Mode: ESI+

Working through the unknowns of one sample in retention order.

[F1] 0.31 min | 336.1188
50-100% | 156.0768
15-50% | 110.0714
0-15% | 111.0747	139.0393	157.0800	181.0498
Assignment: C15H18N3O6+; most likely C15H17N3O6 as [M+H]+. No structure assigned.
Peak formulas, by exact mass: 181.0498: C9H9O4+ | 156.0768: C6H10N3O2+ | 139.0393: C7H7O3+ | 110.0714: C5H8N3+

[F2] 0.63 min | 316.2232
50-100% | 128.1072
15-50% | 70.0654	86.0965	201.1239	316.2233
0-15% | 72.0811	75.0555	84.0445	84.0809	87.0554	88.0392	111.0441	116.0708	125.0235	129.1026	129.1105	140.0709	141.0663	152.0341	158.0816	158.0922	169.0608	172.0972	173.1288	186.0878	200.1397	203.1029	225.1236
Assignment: C15H30N3O4+; most likely C15H29N3O4 as [M+H]+. No structure assigned.
Candidates for C15H29N3O4 [M+H]+, with the chance of each: CCCC(=O)NCCCNCCCCNC(=O)CCC(=O)O (in silico), p=10% | CC(C)C(=O)NCCCNCCCCNC(=O)CCC(=O)O (in silico), p=5% | something else, p=85%
Peak formulas, by exact mass: 316.2233: precursor | 203.1029: C8H15N2O4+ | 201.1239: C9H17N2O3+ | 200.1397: C9H18N3O2+ | 186.0878: C7H12N3O3+ | 173.1288: C8H17N2O2+ | 172.0972: C8H14NO3+ | 169.0608: C7H9N2O3+ | 158.0922: C6H12N3O2+ | 158.0816: C7H12NO3+ | 152.0341: C7H6NO3+ | 141.0663: C6H9N2O2+ | 140.0709: C7H10NO2+ | 129.1026: C6H13N2O+ | 128.1072: C7H14NO+ | 125.0235: C6H5O3+ | 116.0708: C5H10NO2+ | 111.0441: C6H7O2+ | 88.0392: C3H6NO2+ | 87.0554: C3H7N2O+ | 86.0965: C5H12N+ | 84.0809: C5H10N+ | 84.0445: C4H6NO+ | 75.0555: C2H7N2O+ | 72.0811: C4H10N+ | 70.0654: C4H8N+

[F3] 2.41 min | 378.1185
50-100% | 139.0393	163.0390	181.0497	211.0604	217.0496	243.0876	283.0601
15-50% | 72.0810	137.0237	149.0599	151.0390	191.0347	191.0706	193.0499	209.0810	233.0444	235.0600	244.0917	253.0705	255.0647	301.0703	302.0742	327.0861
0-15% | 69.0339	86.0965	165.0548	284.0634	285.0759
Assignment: Best ion formula, uncertain: C18H20NO8+.
Peak formulas, by exact mass: 301.0703: C16H13O6+ loss of C2H7NO2 | 285.0759: C16H13O5+ loss of C2H7NO3 | 283.0601: C16H11O5+ loss of C2H9NO3 | 255.0647: C15H11O4+ | 253.0705: C12H13O6+ | 243.0876: C11H15O6+ | 235.0600: C12H11O5+ | 233.0444: C12H9O5+ | 217.0496: C12H9O4+ | 211.0604: C10H11O5+ | 209.0810: C11H13O4+ | 193.0499: C10H9O4+ | 191.0706: C11H11O3+ | 191.0347: C10H7O4+ | 181.0497: C9H9O4+ | 165.0548: C9H9O3+ | 163.0390: C9H7O3+ | 151.0390: C8H7O3+ | 149.0599: C9H9O2+ | 139.0393: C7H7O3+ | 137.0237: C7H5O3+ | 69.0339: C4H5O+

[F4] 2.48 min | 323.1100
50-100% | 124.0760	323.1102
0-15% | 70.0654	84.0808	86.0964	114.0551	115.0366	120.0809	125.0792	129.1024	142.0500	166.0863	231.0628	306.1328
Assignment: Small ions: 142.0500 C6H8NO3+, 129.1024 C6H13N2O+, 124.0760 C7H10NO+, 86.0964 C5H12N+, 70.0654 C4H8N+. Candidate ion formulas, none certain: C12H15N6O5+ (score 0.46, explains 81%). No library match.

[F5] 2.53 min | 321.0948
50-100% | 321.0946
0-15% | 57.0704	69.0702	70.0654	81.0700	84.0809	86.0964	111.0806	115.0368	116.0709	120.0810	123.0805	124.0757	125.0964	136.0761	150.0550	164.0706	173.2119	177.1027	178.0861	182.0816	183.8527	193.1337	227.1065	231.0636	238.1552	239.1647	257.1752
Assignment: Small ions: 136.0761 C8H10NO+, 125.0964 C8H13O+, 124.0757 C7H10NO+, 123.0805 C8H11O+, 120.0810 C8H10N+, 116.0709 C5H10NO2+, 111.0806 C7H11O+, 86.0964 C5H12N+, 84.0809 C5H10N+, 81.0700 C6H9+, 70.0654 C4H8N+, 69.0702 C5H9+, 57.0704 C4H9+. Often a marker: 136.0761 (tyrosine immonium), 120.0810 (phenylalanine immonium), 86.0964 (leucine or isoleucine immonium); isomers are possible. No formula scored well. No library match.

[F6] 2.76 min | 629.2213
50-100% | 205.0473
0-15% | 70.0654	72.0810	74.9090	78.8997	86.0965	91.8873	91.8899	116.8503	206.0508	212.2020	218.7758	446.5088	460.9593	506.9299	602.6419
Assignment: Small ions: 86.0965 C5H12N+, 72.0810 C4H10N+, 70.0654 C4H8N+. No formula scored well. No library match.

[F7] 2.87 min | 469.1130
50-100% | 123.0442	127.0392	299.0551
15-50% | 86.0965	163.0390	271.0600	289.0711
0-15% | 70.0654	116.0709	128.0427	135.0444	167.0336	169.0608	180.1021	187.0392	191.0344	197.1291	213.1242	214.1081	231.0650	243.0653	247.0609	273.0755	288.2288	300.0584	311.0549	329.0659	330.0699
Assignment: Small ions: 127.0392 C6H7O3+, 123.0442 C7H7O2+, 116.0709 C5H10NO2+, 86.0965 C5H12N+, 70.0654 C4H8N+. Often a marker: 86.0965 (leucine or isoleucine immonium); isomers are possible. No formula scored well. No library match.

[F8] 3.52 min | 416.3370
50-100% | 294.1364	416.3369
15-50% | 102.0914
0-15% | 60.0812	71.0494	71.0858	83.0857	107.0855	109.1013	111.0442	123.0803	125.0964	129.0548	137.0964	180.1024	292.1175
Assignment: Small ions: 102.0914 C5H12NO+, 71.0858 C5H11+. No formula scored well. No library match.

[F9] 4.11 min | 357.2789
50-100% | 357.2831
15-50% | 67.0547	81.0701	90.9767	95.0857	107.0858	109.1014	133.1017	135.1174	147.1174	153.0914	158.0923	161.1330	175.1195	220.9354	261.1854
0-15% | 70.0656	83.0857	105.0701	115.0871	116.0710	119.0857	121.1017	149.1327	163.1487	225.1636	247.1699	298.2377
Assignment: Small ions: 163.1487 C12H19+, 161.1330 C12H17+, 153.0914 C9H13O2+, 149.1327 C11H17+, 147.1174 C11H15+, 135.1174 C10H15+, 133.1017 C10H13+, 121.1017 C9H13+, 119.0857 C9H11+, 116.0710 C5H10NO2+, 115.0871 C5H11N2O+, 109.1014 C8H13+, 107.0858 C8H11+, 105.0701 C8H9+, 95.0857 C7H11+, 83.0857 C6H11+, 81.0701 C6H9+, 70.0656 C4H8N+, 67.0547 C5H7+. Often a marker: 70.0656 (proline immonium); isomers are possible. No formula scored well. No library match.

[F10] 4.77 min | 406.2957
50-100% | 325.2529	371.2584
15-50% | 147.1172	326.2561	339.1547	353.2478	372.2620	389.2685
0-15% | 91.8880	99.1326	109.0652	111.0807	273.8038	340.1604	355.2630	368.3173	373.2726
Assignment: Tentatively 3,12-Diketocholanic acid, CC(CCC(=O)O)C1CCC2C3CCC4CC(=O)CCC4(C)C3CC(=O)C12C (C24H36O4, [M+NH4]+).
Candidates for C24H36O4 [M+NH4]+, with the chance of each: 3,12-Diketocholanic acid, CC(CCC(=O)O)C1CCC2C3CCC4CC(=O)CCC4(C)C3CC(=O)C12C, p=59% | 3,7-Diketocholanic acid, CC(CCC(=O)O)C1CCC2C3C(=O)CC4CC(=O)CCC4(C)C3CCC12C, p=8% | 3,6-Diketocholanic acid, CC(CCC(=O)O)C1CCC2C3CC(=O)C4CC(=O)CCC4(C)C3CCC12C, p=3% | 7,12-Dioxo-5beta-cholan-24-oic acid, CC(CCC(=O)O)C1CCC2C3C(=O)CC4CCCCC4(C)C3CC(=O)C12C, p=3% | something else, p=27%
Peak formulas, by exact mass: 389.2685: C24H37O4+ loss of NH3 | 371.2584: C24H35O3+ loss of H2O + NH3 | 353.2478: C24H33O2+ loss of 2 H2O + NH3 | 325.2529: C23H33O+ loss of CH7NO3 | 147.1172: C11H15+ | 111.0807: C7H11O+ | 109.0652: C7H9O+

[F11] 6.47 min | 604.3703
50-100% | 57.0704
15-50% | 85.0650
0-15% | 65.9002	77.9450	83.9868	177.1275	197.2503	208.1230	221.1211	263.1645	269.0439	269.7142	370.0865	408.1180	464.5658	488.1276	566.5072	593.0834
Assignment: Small ions: 85.0650 C5H9O+, 57.0704 C4H9+. Candidate ion formulas, none certain: C30H54NO11+ (score 0.14, explains 40%). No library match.
